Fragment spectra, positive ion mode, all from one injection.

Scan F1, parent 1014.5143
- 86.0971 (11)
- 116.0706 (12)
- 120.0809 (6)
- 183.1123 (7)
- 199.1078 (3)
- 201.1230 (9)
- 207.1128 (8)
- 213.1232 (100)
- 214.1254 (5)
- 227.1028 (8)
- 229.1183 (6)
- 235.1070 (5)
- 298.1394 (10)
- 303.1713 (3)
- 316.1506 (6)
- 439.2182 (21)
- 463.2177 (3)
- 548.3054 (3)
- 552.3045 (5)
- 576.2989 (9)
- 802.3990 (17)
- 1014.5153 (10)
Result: Small ions: 120.0809 C8H10N+, 116.0706 C5H10NO2+, 86.0971 C5H12N+. Eluted at 7.8 min.

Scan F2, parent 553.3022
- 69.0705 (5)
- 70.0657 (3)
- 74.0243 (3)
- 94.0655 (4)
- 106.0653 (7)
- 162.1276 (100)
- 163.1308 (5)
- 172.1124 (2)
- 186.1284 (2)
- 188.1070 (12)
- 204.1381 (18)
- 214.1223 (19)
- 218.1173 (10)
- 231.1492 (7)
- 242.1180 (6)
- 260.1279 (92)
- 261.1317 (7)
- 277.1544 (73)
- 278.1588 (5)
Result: Possibly a dimer of the ion at 277.1544. Small ions: 162.1276 C11H16N+, 106.0653 C7H8N+. Eluted at 7.8 min.

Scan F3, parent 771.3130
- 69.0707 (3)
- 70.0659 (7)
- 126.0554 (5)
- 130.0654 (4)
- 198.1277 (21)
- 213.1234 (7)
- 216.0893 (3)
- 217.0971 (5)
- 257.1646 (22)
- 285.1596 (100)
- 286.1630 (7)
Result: Small ions: 126.0554 C6H8NO2+, 70.0659 C4H8N+. Eluted at 7.8 min.

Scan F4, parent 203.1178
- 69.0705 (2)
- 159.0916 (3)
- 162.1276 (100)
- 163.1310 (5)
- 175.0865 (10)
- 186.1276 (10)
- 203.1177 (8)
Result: Losses from the precursor: C2H4 to 175.0865. Eluted at 7.8 min.

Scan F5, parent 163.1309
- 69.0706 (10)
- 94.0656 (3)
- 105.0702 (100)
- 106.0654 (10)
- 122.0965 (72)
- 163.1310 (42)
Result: Not annotated. Eluted at 7.8 min.

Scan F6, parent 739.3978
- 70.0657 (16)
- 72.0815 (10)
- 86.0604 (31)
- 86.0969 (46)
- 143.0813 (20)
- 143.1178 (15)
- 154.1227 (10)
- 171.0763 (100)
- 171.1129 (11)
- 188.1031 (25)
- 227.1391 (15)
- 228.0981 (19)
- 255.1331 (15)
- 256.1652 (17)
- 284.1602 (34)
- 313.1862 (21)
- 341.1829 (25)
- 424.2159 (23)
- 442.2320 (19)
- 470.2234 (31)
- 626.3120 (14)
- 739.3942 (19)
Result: Small ions: 171.0763 C7H11N2O3+, 154.1227 C9H16NO+, 143.0813 C6H11N2O2+, 86.0969 C5H12N+, 86.0604 C4H8NO+, 72.0815 C4H10N+, 70.0657 C4H8N+. Commonly read as 86.0969 (leucine or isoleucine immonium), 70.0657 (proline immonium), though other structures fit. Eluted at 7.8 min.

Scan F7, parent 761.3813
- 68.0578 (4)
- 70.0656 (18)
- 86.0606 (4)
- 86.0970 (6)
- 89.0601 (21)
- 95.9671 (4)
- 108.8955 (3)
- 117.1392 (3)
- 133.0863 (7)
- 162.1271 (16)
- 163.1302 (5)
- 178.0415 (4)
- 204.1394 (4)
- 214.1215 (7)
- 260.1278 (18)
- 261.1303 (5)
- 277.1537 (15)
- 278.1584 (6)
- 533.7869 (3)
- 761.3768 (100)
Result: Small ions: 162.1271 C11H16N+, 133.0863 C6H13O3+, 117.1392 C6H17N2+, 89.0601 C4H9O2+, 86.0970 C5H12N+, 86.0606 C4H8NO+, 70.0656 C4H8N+. Commonly read as 133.0863 (polyethylene glycol unit), 89.0601 (polyethylene glycol unit), 86.0970 (leucine or isoleucine immonium), though other structures fit. Eluted at 7.8 min.

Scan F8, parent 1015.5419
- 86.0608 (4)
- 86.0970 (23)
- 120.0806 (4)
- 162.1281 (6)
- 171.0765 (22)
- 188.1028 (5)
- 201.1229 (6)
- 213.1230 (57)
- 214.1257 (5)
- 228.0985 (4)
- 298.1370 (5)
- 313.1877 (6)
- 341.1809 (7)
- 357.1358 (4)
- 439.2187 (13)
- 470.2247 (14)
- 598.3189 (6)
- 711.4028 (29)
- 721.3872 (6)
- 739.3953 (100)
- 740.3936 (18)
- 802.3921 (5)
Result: Small ions: 171.0765 C7H11N2O3+, 162.1281 C11H16N+, 86.0970 C5H12N+. Commonly read as 86.0970 (leucine or isoleucine immonium), though other structures fit. Eluted at 7.8 min.

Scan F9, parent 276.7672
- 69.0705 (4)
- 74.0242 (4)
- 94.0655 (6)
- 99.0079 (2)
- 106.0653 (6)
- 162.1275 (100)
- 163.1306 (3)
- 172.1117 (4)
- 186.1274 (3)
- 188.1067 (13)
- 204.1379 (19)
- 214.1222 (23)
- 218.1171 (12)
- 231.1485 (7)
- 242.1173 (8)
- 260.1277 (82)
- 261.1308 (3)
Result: Unassigned. Eluted at 7.8 min.

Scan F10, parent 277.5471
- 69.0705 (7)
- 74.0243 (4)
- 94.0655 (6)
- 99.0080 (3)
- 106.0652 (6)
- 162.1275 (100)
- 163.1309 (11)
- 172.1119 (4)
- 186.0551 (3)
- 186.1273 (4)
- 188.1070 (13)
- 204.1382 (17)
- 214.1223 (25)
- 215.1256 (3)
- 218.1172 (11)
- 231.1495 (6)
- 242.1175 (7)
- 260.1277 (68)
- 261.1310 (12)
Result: Small ions: 69.0705 C5H9+. Eluted at 7.8 min.

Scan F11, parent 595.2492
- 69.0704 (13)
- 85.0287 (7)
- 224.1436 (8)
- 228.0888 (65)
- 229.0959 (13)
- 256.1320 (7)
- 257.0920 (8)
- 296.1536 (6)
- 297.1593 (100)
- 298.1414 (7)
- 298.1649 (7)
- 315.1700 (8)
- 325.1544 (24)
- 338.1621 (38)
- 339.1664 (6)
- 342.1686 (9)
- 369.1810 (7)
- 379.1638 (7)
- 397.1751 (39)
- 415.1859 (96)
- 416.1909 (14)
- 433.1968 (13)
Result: Losses from the precursor: C6H10O5 to 433.1968, C6H12O6 to 415.1859. Small ions: 85.0287 C4H5O2+, 69.0704 C5H9+. Tentative formulas, best first: C28H39N2O12+ 0.13. Eluted at 7.9 min.

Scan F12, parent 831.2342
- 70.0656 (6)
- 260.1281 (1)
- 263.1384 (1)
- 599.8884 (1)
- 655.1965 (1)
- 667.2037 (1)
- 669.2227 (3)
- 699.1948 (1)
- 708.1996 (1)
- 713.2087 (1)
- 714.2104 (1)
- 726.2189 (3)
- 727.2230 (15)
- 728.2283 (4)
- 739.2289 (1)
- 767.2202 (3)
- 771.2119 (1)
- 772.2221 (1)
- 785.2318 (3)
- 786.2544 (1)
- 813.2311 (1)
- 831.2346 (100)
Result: Losses from the precursor: CH2O2 to 785.2318, CH2O2 + H2O to 767.2202. Main product ions: 767.2202 C39H35N4O13+, 70.0656 C4H8N+. C40H39N4O16+; most likely C40H38N4O16 as [M+H]+. No structure assigned. Eluted at 7.9 min.

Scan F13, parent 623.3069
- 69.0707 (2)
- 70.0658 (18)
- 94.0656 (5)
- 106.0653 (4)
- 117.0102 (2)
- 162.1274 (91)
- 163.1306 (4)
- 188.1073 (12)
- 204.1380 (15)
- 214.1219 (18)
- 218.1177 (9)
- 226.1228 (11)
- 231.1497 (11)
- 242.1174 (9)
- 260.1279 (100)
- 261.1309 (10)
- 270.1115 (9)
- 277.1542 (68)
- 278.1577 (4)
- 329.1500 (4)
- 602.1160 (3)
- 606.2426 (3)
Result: Small ions: 162.1274 C11H16N+, 70.0658 C4H8N+. Commonly read as 70.0658 (proline immonium), though other structures fit. Eluted at 7.9 min.

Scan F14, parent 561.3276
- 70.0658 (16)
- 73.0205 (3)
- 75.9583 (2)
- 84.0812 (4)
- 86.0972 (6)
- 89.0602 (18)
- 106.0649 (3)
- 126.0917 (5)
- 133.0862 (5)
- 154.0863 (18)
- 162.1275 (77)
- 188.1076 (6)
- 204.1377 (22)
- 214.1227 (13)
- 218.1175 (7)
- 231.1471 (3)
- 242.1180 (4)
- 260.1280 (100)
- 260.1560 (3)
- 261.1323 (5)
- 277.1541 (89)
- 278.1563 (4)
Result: Small ions: 162.1275 C11H16N+, 154.0863 C8H12NO2+, 133.0862 C6H13O3+, 126.0917 C7H12NO+, 89.0602 C4H9O2+, 86.0972 C5H12N+, 70.0658 C4H8N+. Commonly read as 89.0602 (polyethylene glycol unit), 70.0658 (proline immonium), though other structures fit. Eluted at 7.9 min.

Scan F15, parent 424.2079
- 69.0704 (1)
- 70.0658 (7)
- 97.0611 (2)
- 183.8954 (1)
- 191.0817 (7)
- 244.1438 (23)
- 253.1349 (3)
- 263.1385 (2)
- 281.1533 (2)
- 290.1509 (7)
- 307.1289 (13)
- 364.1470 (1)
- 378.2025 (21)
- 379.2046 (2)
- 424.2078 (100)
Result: Losses from the precursor: CH2O2 to 378.2025, C6H12O6 to 244.1438. Assigned ions: 378.2025 C19H28N3O5+, 244.1438 C14H18N3O+. Ion formula probably C20H30N3O7+. Eluted at 7.9 min.
Candidates, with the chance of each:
- CC(OCc1ccccc1)C(NC(=O)OC(C)(C)C)C(=O)ON1C(=O)CCC1=O as [M+NH4]+: 0.07
- CCC(C(=O)O)N1CCOCCN(C(CC)C(=O)O)Cc2nc(ccc2C(=O)O)C1 as [M+H]+: 0.05
- not listed: 0.88

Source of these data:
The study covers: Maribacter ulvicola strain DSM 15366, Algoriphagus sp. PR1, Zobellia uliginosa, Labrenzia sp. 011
Extract: SPE with methanol steps (20, 50, 100%)
Medium: marine broth
Project: SPE extracts of four marine bacteria cultured in marine broth
